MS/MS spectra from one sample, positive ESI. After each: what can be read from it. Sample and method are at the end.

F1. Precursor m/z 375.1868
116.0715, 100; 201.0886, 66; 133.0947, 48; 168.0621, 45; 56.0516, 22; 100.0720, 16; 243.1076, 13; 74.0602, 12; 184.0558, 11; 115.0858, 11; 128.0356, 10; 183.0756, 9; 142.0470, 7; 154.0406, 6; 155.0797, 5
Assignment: C15H27N4O7+; most likely C15H26N4O7 as [M+H]+. No structure assigned. It comes off at 333 s.

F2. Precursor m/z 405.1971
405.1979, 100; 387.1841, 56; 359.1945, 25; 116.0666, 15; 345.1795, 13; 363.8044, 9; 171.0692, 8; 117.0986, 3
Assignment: Ion formula C16H29N4O8+; adduct and structure open. A better scan would help confirm this. It comes off at 334 s.

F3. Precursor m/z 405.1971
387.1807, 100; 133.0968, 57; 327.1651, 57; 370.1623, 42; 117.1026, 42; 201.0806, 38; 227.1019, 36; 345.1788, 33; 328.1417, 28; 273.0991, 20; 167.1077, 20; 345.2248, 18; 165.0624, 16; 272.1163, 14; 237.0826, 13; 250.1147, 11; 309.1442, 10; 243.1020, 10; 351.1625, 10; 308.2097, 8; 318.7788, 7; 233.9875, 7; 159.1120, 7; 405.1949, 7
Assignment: Ion formula C16H29N4O8+; adduct and structure open. A better scan would help confirm this. It comes off at 334 s.

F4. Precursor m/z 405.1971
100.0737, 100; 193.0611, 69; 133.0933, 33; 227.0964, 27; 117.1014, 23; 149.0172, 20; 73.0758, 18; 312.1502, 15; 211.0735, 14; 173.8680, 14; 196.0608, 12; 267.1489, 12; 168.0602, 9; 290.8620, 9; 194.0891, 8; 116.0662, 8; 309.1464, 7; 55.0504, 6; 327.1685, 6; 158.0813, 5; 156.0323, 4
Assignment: [M+H]+ of C16H28N4O8; best candidate, uncertain: CC(=O)NCCCNC(=O)CC(O)(CC(=O)NCCCN(O)C(C)=O)C(=O)O. Estimated probability 0.66. It comes off at 334 s.
Possible structures for C16H28N4O8 [M+H]+ (probability): 66% CC(=O)NCCCNC(=O)CC(O)(CC(=O)NCCCN(O)C(C)=O)C(=O)O; 34% something else
Fragment ions: 73.0758: C3H9N2+; 117.1014: C5H13N2O+; 158.0813: C7H12NO3+; 168.0602: C3H10N3O5+; 211.0735: C14H11O2+; 227.0964: C5H15N4O6+

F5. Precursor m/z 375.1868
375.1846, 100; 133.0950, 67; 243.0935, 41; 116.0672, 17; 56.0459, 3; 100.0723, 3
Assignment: Ion formula C15H27N4O7+; adduct and structure open. A better scan would help confirm this. It comes off at 336 s.

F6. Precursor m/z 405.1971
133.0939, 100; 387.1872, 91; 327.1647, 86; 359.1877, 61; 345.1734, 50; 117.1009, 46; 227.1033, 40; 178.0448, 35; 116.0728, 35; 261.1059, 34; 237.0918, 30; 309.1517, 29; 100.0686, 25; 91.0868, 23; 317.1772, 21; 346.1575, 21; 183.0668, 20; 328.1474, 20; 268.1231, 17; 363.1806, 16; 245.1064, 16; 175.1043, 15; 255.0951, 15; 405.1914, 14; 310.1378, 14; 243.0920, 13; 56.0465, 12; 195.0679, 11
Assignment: C16H29N4O8+; most likely C16H28N4O8 as [M+H]+. No structure assigned. Estimated probability 0.82. It comes off at 337 s.
Possible structures for C16H28N4O8 [M+H]+ (probability): 43% CC(=O)NCCCNC(=O)CC(O)(CC(=O)NCCCN(O)C(C)=O)C(=O)O; 3% O=C(O)CC1(CC(=O)O)CCCCCCNNNNC1(CC(=O)O)CC(=O)O; 54% something else
Fragment ions: 91.0868: C3H11N2O+; 117.1009: C5H13N2O+; 178.0448: C4H8N3O5+; 183.0668: C12H9NO+•; 227.1033: C13H13N3O+•; 243.0920: C5H15N4O7+; 255.0951: C11H15N2O5+; 261.1059: C10H17N2O6+; 310.1378: C14H20N3O5+ loss of C2H9NO3; 327.1647: C14H23N4O5+ loss of C2H6O3; 328.1474: C14H22N3O6+ loss of C2H7NO2; 346.1575: C14H24N3O7+ loss of C2H5NO; 387.1872: C16H27N4O7+ loss of H2O; 405.1914: precursor

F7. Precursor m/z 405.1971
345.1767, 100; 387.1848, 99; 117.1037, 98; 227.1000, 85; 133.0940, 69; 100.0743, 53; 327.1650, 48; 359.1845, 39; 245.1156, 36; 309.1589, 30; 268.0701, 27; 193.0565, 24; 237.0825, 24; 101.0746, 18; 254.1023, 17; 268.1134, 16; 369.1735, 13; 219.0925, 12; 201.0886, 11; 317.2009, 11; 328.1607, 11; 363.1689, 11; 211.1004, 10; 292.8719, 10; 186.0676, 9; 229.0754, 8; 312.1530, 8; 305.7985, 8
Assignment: C16H29N4O8+; most likely C16H28N4O8 as [M+H]+. No structure assigned. It comes off at 338 s.

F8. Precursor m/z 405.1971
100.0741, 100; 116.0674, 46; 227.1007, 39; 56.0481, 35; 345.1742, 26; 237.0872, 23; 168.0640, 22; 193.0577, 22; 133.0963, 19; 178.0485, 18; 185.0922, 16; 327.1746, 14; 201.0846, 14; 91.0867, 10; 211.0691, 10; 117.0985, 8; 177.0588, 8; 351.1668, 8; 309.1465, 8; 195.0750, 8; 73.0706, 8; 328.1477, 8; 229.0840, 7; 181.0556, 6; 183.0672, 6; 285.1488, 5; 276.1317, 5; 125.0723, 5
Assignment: C16H29N4O8+; most likely C16H28N4O8 as [M+H]+. No structure assigned. A better scan would help confirm this. Estimated probability 0.76. It comes off at 338 s.
Possible structures for C16H28N4O8 [M+H]+ (probability): 35% CC(=O)NCCCNC(=O)CC(O)(CC(=O)NCCCN(O)C(C)=O)C(=O)O; 3% O=C(O)CC1(CC(=O)O)CCCCCCNNNNC1(CC(=O)O)CC(=O)O; 62% something else
Fragment ions: 91.0867: C3H11N2O+; 133.0963: C5H13N2O2+; 168.0640: C8H10NO3+; 178.0485: C9H8NO3+; 195.0750: C9H11N2O3+; 227.1007: C10H15N2O4+; 229.0840: C14H13O3+; 276.1317: C14H18N3O3+; 327.1746: C12H27N2O8+ loss of C4H2N2; 328.1477: C14H22N3O6+ loss of C2H7NO2; 345.1742: C14H25N4O6+ loss of C2H4O2

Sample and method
Acquired on: 6530A Q-TOF LC/MS
Preparation in this study: Standards analysed by LC-MS/MS on an Agilent 6530A Q-TOF with collision energies of 10, 20 and 30 eV.
Run type: standard
Title: Schizokinen and its analogues - MS2 - molecular networking
Repository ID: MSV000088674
